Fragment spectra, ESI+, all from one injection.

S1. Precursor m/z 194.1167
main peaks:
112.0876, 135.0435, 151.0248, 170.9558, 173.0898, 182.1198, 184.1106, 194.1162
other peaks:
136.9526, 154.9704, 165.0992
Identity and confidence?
Best ion formula, uncertain: C11H16NO2+. Retention time: 8.9 min.

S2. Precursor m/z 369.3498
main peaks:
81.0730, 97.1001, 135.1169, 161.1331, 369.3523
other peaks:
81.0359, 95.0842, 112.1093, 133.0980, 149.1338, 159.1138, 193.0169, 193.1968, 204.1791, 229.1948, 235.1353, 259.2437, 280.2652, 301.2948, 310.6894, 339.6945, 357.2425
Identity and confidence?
Composition C27H45+; not identified further. A better scan would help confirm this. Retention time: 8.9 min.

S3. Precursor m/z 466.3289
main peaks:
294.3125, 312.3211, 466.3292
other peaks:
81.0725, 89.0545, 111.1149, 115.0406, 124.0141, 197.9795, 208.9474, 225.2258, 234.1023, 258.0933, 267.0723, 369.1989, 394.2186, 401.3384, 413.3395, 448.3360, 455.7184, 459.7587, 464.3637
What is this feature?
Composition C23H49NO6P+; not identified further. A better scan would help confirm this. Retention time: 8.9 min.

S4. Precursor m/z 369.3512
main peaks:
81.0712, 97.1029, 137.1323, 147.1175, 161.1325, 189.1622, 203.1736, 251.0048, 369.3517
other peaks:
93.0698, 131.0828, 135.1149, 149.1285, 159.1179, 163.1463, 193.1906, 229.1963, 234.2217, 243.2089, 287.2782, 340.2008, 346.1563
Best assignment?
Best ion formula, uncertain: C27H45+. Retention time: 8.9 min.

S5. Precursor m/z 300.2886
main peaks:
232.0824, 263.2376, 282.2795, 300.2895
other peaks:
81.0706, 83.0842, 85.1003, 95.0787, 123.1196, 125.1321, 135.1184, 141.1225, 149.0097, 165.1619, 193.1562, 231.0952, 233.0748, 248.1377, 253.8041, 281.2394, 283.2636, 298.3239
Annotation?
Composition C18H38NO2+; not identified further. Retention time: 9.0 min.

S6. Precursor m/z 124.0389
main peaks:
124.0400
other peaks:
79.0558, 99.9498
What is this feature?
Best ion formula, uncertain: C6H6NO2+. A better scan would help confirm this. Retention time: 9.0 min.

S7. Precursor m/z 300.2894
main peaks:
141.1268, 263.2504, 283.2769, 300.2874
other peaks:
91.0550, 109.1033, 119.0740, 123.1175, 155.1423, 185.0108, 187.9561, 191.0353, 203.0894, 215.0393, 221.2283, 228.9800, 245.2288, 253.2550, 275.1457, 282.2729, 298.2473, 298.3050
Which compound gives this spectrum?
Composition C18H38NO2+; not identified further. Retention time: 9.0 min.

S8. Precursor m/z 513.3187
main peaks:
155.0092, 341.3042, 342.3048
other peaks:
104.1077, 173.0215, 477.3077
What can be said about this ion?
A weak lead: LPG 18:0, C24H49O9P, [M+H]+. A better scan would help confirm this. Retention time: 9.0 min.
Peak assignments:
  155.0092 C3H8O5P+
  173.0215 C3H10O6P+
  341.3042 C21H41O3+

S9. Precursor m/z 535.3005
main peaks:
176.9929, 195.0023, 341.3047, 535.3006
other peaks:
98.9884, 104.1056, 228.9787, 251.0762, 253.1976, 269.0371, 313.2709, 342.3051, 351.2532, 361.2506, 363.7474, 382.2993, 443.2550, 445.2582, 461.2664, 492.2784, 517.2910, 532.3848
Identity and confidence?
A weak lead: LPG 18:0, C24H49O9P, [M+Na]+. Retention time: 9.0 min.
Peak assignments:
  176.9929 C3H7NaO5P+
  195.0023 C3H9NaO6P+
  341.3047 C21H41O3+
  351.2532 C21H35O4+
  361.2506 C19H38O4P+
  443.2550 C23H40O6P+ (CH9NaO3 lost)
  461.2664 C23H42O7P+ (CH7NaO2 lost)
  517.2910 C24H47NaO8P+ (H2O lost)
  535.3006 C24H49NaO9P+ (precursor)

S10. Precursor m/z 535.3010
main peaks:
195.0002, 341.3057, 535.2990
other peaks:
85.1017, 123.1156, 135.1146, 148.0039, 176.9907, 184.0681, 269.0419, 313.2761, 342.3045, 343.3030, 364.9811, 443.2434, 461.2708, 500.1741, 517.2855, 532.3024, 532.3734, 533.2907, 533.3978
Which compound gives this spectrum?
Best ion formula, uncertain: C24H49NaO9P+. Another ion of the same compound would help confirm this. Retention time: 9.0 min.

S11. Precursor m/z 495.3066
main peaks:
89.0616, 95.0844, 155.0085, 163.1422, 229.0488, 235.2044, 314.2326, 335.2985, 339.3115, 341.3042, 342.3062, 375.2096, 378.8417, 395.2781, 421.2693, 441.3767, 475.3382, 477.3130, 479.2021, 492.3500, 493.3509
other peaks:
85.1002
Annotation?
Best ion formula, uncertain: C24H48O8P+. A better scan would help confirm this. Retention time: 9.0 min.

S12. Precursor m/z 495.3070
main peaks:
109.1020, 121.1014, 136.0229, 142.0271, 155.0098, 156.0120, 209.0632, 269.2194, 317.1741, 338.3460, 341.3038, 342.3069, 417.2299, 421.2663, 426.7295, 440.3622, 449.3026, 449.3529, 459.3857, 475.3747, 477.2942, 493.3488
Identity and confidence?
Best ion formula, uncertain: C24H48O8P+. A better scan would help confirm this. Retention time: 9.1 min.

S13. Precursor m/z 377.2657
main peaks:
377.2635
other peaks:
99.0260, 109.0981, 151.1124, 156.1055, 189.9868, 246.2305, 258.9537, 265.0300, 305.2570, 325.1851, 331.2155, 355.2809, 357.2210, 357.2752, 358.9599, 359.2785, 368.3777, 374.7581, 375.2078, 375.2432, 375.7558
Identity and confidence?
Best ion formula, uncertain: C21H38NaO4+. A better scan would help confirm this. Retention time: 9.1 min.

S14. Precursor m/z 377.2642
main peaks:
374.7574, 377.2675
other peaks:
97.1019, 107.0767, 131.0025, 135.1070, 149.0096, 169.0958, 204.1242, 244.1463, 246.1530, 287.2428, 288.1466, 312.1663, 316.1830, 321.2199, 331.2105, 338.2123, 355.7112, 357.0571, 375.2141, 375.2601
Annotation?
Best ion formula, uncertain: C21H38NaO4+. A better scan would help confirm this. Retention time: 9.1 min.

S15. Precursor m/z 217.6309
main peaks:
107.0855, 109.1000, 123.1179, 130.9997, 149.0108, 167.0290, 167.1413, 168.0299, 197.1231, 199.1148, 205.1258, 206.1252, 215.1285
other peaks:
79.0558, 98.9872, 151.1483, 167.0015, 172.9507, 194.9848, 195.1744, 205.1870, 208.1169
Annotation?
Unassigned. Retention time: 9.1 min.

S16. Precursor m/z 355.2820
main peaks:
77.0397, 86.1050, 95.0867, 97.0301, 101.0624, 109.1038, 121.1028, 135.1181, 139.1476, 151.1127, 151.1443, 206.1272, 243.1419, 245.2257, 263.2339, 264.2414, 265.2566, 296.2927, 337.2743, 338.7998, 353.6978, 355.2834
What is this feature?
Composition C21H39O4+; not identified further. A better scan would help confirm this. Retention time: 9.2 min.

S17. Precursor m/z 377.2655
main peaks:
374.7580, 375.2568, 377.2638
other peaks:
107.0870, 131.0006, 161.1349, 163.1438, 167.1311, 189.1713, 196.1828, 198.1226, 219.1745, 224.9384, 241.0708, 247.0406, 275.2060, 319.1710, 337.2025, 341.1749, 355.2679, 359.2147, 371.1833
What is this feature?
Composition C21H38NaO4+; not identified further. A better scan would help confirm this. Retention time: 9.2 min.

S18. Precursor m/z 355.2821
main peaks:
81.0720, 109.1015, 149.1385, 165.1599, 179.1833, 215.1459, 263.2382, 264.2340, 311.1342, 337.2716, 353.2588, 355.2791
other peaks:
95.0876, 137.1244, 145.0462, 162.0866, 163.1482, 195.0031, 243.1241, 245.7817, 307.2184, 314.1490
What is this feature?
Neutral losses: H2O to 337.2716. By mass alone: 109.1015 C8H13+. Retention time: 9.2 min.

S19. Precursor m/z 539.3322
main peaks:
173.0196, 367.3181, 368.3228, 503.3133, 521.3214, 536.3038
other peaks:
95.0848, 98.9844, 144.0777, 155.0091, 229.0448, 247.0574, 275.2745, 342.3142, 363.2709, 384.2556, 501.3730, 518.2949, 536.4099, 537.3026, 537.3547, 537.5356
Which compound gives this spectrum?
Best ion formula, uncertain: C26H52O9P+. Retention time: 9.3 min.

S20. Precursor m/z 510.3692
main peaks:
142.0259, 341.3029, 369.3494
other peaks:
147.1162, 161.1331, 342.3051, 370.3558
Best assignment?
Likely CC(C)CCCC(C)C1CCC2C3CC=C4CC(OP(=O)(O)OCCN)CCC4(C)C3CCC12C or a close isomer (C29H52NO4P, [M+H]+). Retention time: 9.3 min.
Ranked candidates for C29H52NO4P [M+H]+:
  CC(C)CCCC(C)C1CCC2C3CC=C4CC(OP(=O)(O)OCCN)CCC4(C)C3CCC12C: 0.35
  not listed: 0.65
Peak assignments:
  142.0259 C2H9NO4P+
  147.1162 C11H15+
  161.1331 C12H17+
  369.3494 C27H45+

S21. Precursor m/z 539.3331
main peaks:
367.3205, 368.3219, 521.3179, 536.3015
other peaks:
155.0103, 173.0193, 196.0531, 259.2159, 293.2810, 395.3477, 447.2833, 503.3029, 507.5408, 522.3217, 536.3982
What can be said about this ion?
Likely the lipid LPG 20:1 (C26H51O9P, [M+H]+). Retention time: 9.3 min.
Peak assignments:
  155.0103 C3H8O5P+
  367.3205 C23H43O3+

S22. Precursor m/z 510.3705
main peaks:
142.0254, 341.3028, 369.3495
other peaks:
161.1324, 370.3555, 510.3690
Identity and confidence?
Likely CC(C)CCCC(C)C1CCC2C3CC=C4CC(OP(=O)(O)OCCN)CCC4(C)C3CCC12C or a close isomer (C29H52NO4P, [M+H]+). Retention time: 9.3 min.
Ranked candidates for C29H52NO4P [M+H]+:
  CC(C)CCCC(C)C1CCC2C3CC=C4CC(OP(=O)(O)OCCN)CCC4(C)C3CCC12C: 0.35
  not listed: 0.65
Peak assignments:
  142.0254 C2H9NO4P+
  161.1324 C12H17+
  369.3495 C27H45+
  510.3690 C29H53NO4P+ (precursor)

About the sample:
Organism or sample type: Mus musculus
MS platform: maXis
This injection: treatment: high-fat diet; material: feces; time: 6 months; method: reverse phase C18, ESI positive, maXis Impact HD; antibiotics: none; health: T1d, NASH driven HCC; strain: C57Bl/6; extract: ethanol-water (9:1)
Dataset: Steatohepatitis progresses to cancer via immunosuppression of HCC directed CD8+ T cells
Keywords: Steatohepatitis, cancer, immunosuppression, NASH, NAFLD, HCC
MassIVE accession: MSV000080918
